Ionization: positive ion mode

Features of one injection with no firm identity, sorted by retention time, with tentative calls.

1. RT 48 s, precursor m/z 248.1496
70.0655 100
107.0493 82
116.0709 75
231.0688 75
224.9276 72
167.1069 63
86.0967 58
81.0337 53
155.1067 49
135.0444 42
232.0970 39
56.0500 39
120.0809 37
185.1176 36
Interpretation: Composition C11H22NO5+; not identified further. A better scan would help confirm this.
Fragment ions: 185.1176 C10H17O3+ (loss of CH5NO2) | 167.1069 C10H15O2+ (loss of CH7NO3) | 155.1067 C9H15O2+ (loss of C2H7NO3) | 135.0444 C8H7O2+ (loss of C3H15NO3) | 107.0493 C7H7O+ (loss of C4H15NO4) | 81.0337 C5H5O+ (loss of C6H17NO4)

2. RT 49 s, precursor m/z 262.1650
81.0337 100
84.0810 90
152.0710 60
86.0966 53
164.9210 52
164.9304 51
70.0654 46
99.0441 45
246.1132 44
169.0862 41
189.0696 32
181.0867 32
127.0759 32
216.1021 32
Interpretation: C12H24NO5+; most likely C12H23NO5 as [M+H]+. No structure assigned.
Fragment ions: 181.0867 C10H13O3+ (loss of C2H11NO2) | 169.0862 C9H13O3+ (loss of C3H11NO2) | 127.0759 C7H11O2+ (loss of C5H13NO3) | 99.0441 C5H7O2+ (loss of C7H17NO3) | 86.0966 C5H12N+ (loss of C7H12O5) | 84.0810 C5H10N+ (loss of C7H14O5) | 81.0337 C5H5O+ (loss of C7H19NO4) | 70.0654 C4H8N+ (loss of C8H16O5)

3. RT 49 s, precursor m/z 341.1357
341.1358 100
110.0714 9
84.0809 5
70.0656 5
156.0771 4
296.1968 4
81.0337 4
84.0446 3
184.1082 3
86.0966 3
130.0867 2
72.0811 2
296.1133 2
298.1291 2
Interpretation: Best ion formula, uncertain: C16H17N6O3+.
Fragment ions: 341.1358 C16H17N6O3+ (precursor) | 156.0771 C6H10N3O2+ (loss of C10H7N3O) | 130.0867 C6H12NO2+ | 110.0714 C5H8N3+ | 84.0809 C5H10N+ | 84.0446 C4H6NO+ | 81.0337 C5H5O+ | 72.0811 C4H10N+ | 70.0656 C4H8N+

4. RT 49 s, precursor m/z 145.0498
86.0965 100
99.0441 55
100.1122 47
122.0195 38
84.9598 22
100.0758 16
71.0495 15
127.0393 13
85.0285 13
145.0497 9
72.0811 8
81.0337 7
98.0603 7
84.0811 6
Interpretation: Precursor loses H2O to 127.0393, CH2O2 to 99.0441, C2H4O2 to 85.0285, C2H2O3 to 71.0495. Fragments with one fitting formula: 127.0393 C6H7O3+, 99.0441 C5H7O2+, 85.0285 C4H5O2+, 81.0337 C5H5O+, 71.0495 C4H7O+.

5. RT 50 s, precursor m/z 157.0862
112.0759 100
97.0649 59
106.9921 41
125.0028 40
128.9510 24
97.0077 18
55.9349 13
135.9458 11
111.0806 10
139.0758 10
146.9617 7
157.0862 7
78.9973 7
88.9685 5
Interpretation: C8H13O3+; most likely C8H12O3 as [M+H]+. No structure assigned. Much of the strong signal is not assigned to this ion.

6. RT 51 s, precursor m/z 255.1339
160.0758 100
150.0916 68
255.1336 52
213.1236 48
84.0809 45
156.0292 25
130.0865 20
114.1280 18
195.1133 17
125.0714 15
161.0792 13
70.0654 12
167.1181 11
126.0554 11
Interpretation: C12H19N2O4+; most likely C12H18N2O4 as [M+H]+. No structure assigned. Class: Carboxylic acids and derivatives. A better scan would help confirm this.
Fragment ions: 255.1336 C12H19N2O4+ (precursor) | 213.1236 C10H17N2O3+ (loss of C2H2O) | 195.1133 C10H15N2O2+ (loss of C2H4O2) | 167.1181 C9H15N2O+ (loss of C3H4O3) | 160.0758 C10H10NO+ (loss of C2H9NO3) | 156.0292 C6H6NO4+ (loss of C6H13N) | 150.0916 C9H12NO+ (loss of C3H7NO3) | 130.0865 C6H12NO2+ (loss of C6H7NO2) | 126.0554 C6H8NO2+ (loss of C6H11NO2) | 125.0714 C6H9N2O+ (loss of C6H10O3) | 114.1280 C7H16N+ (loss of C5H3NO4) | 84.0809 C5H10N+ (loss of C7H9NO4) | 70.0654 C4H8N+ (loss of C8H11NO4)

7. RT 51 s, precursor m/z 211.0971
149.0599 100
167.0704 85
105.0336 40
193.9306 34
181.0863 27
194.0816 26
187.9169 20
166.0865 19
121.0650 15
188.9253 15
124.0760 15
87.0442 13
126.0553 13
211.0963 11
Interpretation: Precursor loses CH2O to 181.0863. Fragments with one fitting formula: 167.0704 C9H11O3+, 166.0865 C9H12NO2+, 121.0650 C8H9O+, 87.0442 C4H7O2+.

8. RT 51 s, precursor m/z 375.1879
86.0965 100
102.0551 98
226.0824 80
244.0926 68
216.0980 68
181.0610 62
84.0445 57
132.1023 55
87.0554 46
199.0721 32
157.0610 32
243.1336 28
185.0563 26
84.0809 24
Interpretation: [M+H]+ of C15H26N4O7; a weak lead is Asn-Glu-Ile, CCC(C)C(NC(=O)C(CCC(=O)O)NC(=O)C(N)CC(N)=O)C(=O)O or something close to it.
Structure candidates for C15H26N4O7 [M+H]+, most likely first: Asn-Glu-Ile, CCC(C)C(NC(=O)C(CCC(=O)O)NC(=O)C(N)CC(N)=O)C(=O)O: 34% | Asn-Glu-Leu, CC(C)CC(NC(=O)C(CCC(=O)O)NC(=O)C(N)CC(N)=O)C(=O)O: 3% | none of these: 63%
Fragment ions: 244.0926 C9H14N3O5+ (loss of C6H13NO2) | 243.1336 C11H19N2O4+ (loss of C4H8N2O3) | 226.0824 C9H12N3O4+ (loss of C6H15NO3) | 216.0980 C8H14N3O4+ (loss of C7H13NO3) | 199.0721 C8H11N2O4+ (loss of C7H16N2O3) | 185.0563 C7H9N2O4+ (loss of C8H18N2O3) | 181.0610 C8H9N2O3+ (loss of C7H18N2O4) | 157.0610 C6H9N2O3+ | 132.1023 C6H14NO2+ | 102.0551 C4H8NO2+ | 87.0554 C3H7N2O+ | 86.0965 C5H12N+ | 84.0809 C5H10N+ | 84.0445 C4H6NO+

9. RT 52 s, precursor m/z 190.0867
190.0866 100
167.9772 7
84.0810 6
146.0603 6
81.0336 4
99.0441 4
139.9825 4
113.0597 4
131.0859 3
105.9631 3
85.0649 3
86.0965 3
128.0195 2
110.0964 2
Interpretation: Best ion formula, uncertain: C11H12NO2+. A better scan would help confirm this.

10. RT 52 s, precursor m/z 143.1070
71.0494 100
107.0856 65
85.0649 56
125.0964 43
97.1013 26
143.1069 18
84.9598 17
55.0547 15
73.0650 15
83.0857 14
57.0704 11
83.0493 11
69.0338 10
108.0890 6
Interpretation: C8H15O2+; most likely C8H14O2 as [M+H]+. No structure assigned.
Fragment ions: 143.1069 C8H15O2+ (precursor) | 125.0964 C8H13O+ (loss of H2O) | 107.0856 C8H11+ (loss of 2 H2O) | 97.1013 C7H13+ (loss of CH2O2) | 85.0649 C5H9O+ (loss of C3H6O) | 83.0857 C6H11+ (loss of C2H4O2) | 83.0493 C5H7O+ (loss of C3H8O) | 73.0650 C4H9O+ (loss of C4H6O) | 71.0494 C4H7O+ (loss of C4H8O) | 69.0338 C4H5O+ (loss of C4H10O) | 57.0704 C4H9+ (loss of C4H6O2) | 55.0547 C4H7+ (loss of C4H8O2)

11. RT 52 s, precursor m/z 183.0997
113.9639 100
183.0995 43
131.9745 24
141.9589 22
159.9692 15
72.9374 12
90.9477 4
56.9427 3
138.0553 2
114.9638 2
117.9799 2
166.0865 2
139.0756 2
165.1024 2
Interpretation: Reads as inorganic or metal-containing ion. A better scan would help confirm this.

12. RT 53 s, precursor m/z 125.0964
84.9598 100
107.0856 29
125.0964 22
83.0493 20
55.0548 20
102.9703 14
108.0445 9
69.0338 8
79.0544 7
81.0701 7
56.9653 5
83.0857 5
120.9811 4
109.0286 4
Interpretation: C8H13O+; most likely C8H12O as [M+H]+. No structure assigned. Much of the strong signal is not assigned to this ion.

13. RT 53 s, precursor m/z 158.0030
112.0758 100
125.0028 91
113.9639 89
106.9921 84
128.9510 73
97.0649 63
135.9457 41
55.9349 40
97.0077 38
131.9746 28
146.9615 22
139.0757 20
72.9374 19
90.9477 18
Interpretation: Probably not a sample metabolite as such: iron adduct ion, FeC5H10O2+.

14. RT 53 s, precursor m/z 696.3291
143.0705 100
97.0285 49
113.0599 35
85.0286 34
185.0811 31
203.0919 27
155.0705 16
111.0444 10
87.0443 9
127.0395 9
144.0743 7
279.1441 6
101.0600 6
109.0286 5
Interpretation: C27H54NO19+; most likely C27H50O19 as [M+NH4]+. No structure assigned.
Fragment ions: 279.1441 C12H23O7+ | 203.0919 C9H15O5+ | 185.0811 C9H13O4+ | 155.0705 C8H11O3+ | 143.0705 C7H11O3+ | 127.0395 C6H7O3+ | 113.0599 C6H9O2+ | 111.0444 C6H7O2+ | 109.0286 C6H5O2+ | 101.0600 C5H9O2+ | 97.0285 C5H5O2+ | 87.0443 C4H7O2+ | 85.0286 C4H5O2+

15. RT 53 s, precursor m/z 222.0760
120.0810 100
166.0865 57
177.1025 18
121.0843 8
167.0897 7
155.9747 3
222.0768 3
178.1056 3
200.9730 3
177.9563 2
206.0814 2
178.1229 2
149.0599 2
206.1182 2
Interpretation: Likely 2-(oxaldehydoylamino)-3-phenylpropanoic acid, O=CC(=O)NC(Cc1ccccc1)C(=O)O (C11H11NO4, [M+H]+).
Structure candidates for C11H11NO4 [M+H]+, most likely first: 2-(oxaldehydoylamino)-3-phenylpropanoic acid, O=CC(=O)NC(Cc1ccccc1)C(=O)O: 71% | none of these: 29%
Fragment ions: 222.0768 C11H12NO4+ (precursor) | 166.0865 C9H12NO2+ (loss of C2O2) | 120.0810 C8H10N+ phenylalanine immonium

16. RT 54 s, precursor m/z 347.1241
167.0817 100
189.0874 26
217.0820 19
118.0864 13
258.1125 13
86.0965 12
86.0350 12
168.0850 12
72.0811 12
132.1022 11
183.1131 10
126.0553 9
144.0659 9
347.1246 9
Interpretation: C17H19N2O6+; most likely C17H18N2O6 as [M+H]+. No structure assigned.
Fragment ions: 347.1246 C17H19N2O6+ (precursor) | 258.1125 C15H16NO3+ (loss of C2H3NO3) | 217.0820 C8H13N2O5+ (loss of C9H6O) | 189.0874 C7H13N2O4+ (loss of C10H6O2) | 183.1131 C9H15N2O2+ (loss of C8H4O4) | 167.0817 C8H11N2O2+ (loss of C9H8O4) | 144.0659 C6H10NO3+ | 126.0553 C6H8NO2+ | 118.0864 C5H12NO2+ | 86.0965 C5H12N+ | 72.0811 C4H10N+

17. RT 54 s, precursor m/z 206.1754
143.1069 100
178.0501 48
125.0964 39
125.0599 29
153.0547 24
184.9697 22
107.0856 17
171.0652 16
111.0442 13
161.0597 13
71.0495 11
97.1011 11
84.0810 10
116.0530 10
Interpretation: C10H24NO3+; most likely C10H20O3 as [M+NH4]+. No structure assigned.
Fragment ions: 143.1069 C8H15O2+ (loss of C2H9NO) | 125.0964 C8H13O+ (loss of C2H11NO2) | 107.0856 C8H11+ (loss of C2H13NO3) | 97.1011 C7H13+ (loss of C3H11NO3) | 71.0495 C4H7O+ (loss of C6H17NO2)

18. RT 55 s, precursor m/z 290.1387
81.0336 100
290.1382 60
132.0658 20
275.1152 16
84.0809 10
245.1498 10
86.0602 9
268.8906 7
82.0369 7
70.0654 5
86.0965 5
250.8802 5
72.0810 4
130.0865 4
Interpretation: Best ion formula, uncertain: C16H20NO4+.
Fragment ions: 290.1382 C16H20NO4+ (precursor) | 275.1152 C15H17NO4+• | 132.0658 C5H10NO3+ (loss of C11H10O) | 130.0865 C6H12NO2+ (loss of C10H8O2) | 86.0965 C5H12N+ | 86.0602 C4H8NO+ | 84.0809 C5H10N+ | 81.0336 C5H5O+ | 72.0810 C4H10N+ | 70.0654 C4H8N+

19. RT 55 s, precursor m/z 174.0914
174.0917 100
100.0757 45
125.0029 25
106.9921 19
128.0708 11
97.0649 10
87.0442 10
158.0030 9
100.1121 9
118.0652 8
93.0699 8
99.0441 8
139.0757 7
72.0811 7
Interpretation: Fragments with one fitting formula: 118.0652 C8H8N+, 100.1121 C6H14N+, 93.0699 C7H9+.

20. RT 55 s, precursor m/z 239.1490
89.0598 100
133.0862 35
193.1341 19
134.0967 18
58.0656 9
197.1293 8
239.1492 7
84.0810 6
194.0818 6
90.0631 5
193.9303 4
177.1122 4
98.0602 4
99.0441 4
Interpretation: Tentatively pentaethylene glycol, OCCOCCOCCOCCOCCO (C10H22O6, [M+H]+). Class: Organooxygen compounds.
Structure candidates for C10H22O6 [M+H]+, most likely first: pentaethylene glycol, OCCOCCOCCOCCOCCO: 69% | none of these: 31%
Fragment ions: 239.1492 C10H23O6+ (precursor) | 133.0862 C6H13O3+ (loss of C4H10O3) | 89.0598 C4H9O2+ (loss of C6H14O4)

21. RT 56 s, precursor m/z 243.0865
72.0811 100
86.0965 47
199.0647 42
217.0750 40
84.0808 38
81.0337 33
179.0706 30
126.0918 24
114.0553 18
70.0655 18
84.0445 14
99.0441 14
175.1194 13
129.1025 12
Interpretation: Precursor loses CH2O2 + H2O to 179.0706, C6H10O5 to 81.0337. Fragments with one fitting formula: 114.0553 C5H8NO2+, 99.0441 C5H7O2+, 84.0808 C5H10N+, 84.0445 C4H6NO+, 81.0337 C5H5O+, 72.0811 C4H10N+, 70.0655 C4H8N+. Possible markers: 84.0808 (lysine or pipecolate immonium), 70.0655 (proline immonium).

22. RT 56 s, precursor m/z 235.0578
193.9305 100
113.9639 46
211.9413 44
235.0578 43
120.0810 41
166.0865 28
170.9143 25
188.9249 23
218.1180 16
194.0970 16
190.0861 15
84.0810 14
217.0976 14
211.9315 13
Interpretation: Reads as inorganic or metal-containing ion. A better scan would help confirm this.

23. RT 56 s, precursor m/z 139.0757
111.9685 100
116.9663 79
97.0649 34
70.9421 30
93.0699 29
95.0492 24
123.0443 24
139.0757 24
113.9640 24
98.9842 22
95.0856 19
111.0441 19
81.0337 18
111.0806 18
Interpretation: Best ion formula, uncertain: C8H11O2+. Another ion of the same compound would help confirm this. Much of the strong signal is not assigned to this ion.

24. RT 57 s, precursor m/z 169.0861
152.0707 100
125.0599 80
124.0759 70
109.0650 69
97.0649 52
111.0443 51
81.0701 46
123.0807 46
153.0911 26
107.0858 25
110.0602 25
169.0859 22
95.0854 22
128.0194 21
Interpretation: C9H13O3+; most likely C9H12O3 as [M+H]+. No structure assigned.
Fragment ions: 169.0859 C9H13O3+ (precursor) | 125.0599 C7H9O2+ (loss of C2H4O) | 123.0807 C8H11O+ (loss of CH2O2) | 111.0443 C6H7O2+ (loss of C3H6O) | 109.0650 C7H9O+ (loss of C2H4O2) | 107.0858 C8H11+ (loss of CH2O3) | 97.0649 C6H9O+ (loss of C3H4O2) | 95.0854 C7H11+ (loss of C2H2O3) | 81.0701 C6H9+ (loss of C3H4O3)

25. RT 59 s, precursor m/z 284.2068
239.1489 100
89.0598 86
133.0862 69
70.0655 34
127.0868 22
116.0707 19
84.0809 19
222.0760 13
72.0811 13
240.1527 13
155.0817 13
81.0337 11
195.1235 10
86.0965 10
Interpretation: Composition C12H30NO6+; not identified further. Class: Organooxygen compounds. A better scan would help confirm this.
Fragment ions: 239.1489 C10H23O6+ (loss of C2H7N) | 195.1235 C8H19O5+ (loss of C4H11NO) | 133.0862 C6H13O3+ (loss of C6H17NO3) | 89.0598 C4H9O2+ (loss of C8H21NO4) | 81.0337 C5H5O+

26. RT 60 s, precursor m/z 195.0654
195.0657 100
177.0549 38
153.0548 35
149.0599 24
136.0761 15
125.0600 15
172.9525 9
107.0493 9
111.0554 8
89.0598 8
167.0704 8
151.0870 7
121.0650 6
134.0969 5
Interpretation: C10H11O4+; most likely C10H10O4 as [M+H]+. No structure assigned.
Fragment ions: 195.0657 C10H11O4+ (precursor) | 177.0549 C10H9O3+ (loss of H2O) | 167.0704 C9H11O3+ (loss of CO) | 153.0548 C8H9O3+ (loss of C2H2O) | 149.0599 C9H9O2+ (loss of CH2O2) | 125.0600 C7H9O2+ (loss of C3H2O2) | 121.0650 C8H9O+ (loss of C2H2O3) | 107.0493 C7H7O+ (loss of C3H4O3)

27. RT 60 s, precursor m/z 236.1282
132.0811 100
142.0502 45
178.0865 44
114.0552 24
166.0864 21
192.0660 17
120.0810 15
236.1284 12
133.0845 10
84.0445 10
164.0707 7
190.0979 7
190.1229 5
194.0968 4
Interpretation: Tentatively 2-(3-oxobutylamino)-3-phenylpropanoic acid, CC(=O)CCNC(Cc1ccccc1)C(=O)O (C13H17NO3, [M+H]+).
Structure candidates for C13H17NO3 [M+H]+, most likely first: 2-(3-oxobutylamino)-3-phenylpropanoic acid, CC(=O)CCNC(Cc1ccccc1)C(=O)O: 55% | none of these: 45%
Fragment ions: 236.1284 C13H18NO3+ (precursor) | 192.0660 C10H10NO3+ (loss of C3H8) | 190.1229 C12H16NO+ (loss of CH2O2) | 178.0865 C10H12NO2+ (loss of C3H6O) | 166.0864 C9H12NO2+ (loss of C4H6O) | 164.0707 C9H10NO2+ (loss of C4H8O) | 142.0502 C6H8NO3+ (loss of C7H10) | 132.0811 C9H10N+ (loss of C4H8O3) | 120.0810 C8H10N+ (loss of C5H8O3) | 114.0552 C5H8NO2+ (loss of C8H10O) | 84.0445 C4H6NO+ (loss of C9H12O2)

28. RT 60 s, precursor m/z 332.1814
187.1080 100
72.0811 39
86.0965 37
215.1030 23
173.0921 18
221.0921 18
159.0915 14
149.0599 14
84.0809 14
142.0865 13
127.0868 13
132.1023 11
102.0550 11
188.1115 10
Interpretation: [M+H]+ of C14H25N3O6; a weak lead is Asp-Val-Val, CC(C)C(NC(=O)C(NC(=O)C(N)CC(=O)O)C(C)C)C(=O)O or something close to it. Class: Polypeptides.
Structure candidates for C14H25N3O6 [M+H]+, most likely first: Asp-Val-Val, CC(C)C(NC(=O)C(NC(=O)C(N)CC(=O)O)C(C)C)C(=O)O: 59% | none of these: 41%
Fragment ions: 221.0921 C11H13N2O3+ (loss of C3H13NO3) | 215.1030 C9H15N2O4+ (loss of C5H11NO2) | 187.1080 C8H15N2O3+ (loss of C6H11NO3) | 173.0921 C7H13N2O3+ (loss of C7H13NO3) | 159.0915 C10H11N2+ (loss of C4H15NO6) | 149.0599 C9H9O2+ (loss of C5H17N3O4) | 142.0865 C7H12NO2+ (loss of C7H14N2O4) | 132.1023 C6H14NO2+ | 127.0868 C6H11N2O+ | 102.0550 C4H8NO2+ | 86.0965 C5H12N+ | 84.0809 C5H10N+ | 72.0811 C4H10N+

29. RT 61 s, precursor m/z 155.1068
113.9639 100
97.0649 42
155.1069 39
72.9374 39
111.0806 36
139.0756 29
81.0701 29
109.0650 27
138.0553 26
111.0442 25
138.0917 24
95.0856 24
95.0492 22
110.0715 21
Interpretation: Precursor loses C2H6O to 109.0650, C2H4O2 to 95.0856. Fragments with one fitting formula: 139.0756 C8H11O2+, 111.0806 C7H11O+, 111.0442 C6H7O2+, 110.0715 C5H8N3+, 109.0650 C7H9O+, 97.0649 C6H9O+, 95.0856 C7H11+, 95.0492 C6H7O+, 81.0701 C6H9+. Possible markers: 110.0715 (histidine immonium).
